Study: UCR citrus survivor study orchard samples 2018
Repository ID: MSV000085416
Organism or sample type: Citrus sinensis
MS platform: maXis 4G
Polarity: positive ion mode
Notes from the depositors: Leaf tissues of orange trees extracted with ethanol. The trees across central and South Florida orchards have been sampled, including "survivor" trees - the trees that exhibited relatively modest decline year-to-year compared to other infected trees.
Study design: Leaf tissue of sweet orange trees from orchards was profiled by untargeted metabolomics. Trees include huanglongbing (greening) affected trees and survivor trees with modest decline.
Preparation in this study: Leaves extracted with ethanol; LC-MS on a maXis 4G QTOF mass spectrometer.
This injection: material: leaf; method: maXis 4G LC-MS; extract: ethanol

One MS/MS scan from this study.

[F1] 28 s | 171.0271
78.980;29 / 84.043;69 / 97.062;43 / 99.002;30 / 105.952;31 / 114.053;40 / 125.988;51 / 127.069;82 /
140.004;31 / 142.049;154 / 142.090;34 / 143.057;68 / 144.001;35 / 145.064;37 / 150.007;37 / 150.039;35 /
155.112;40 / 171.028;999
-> No confident formula. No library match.
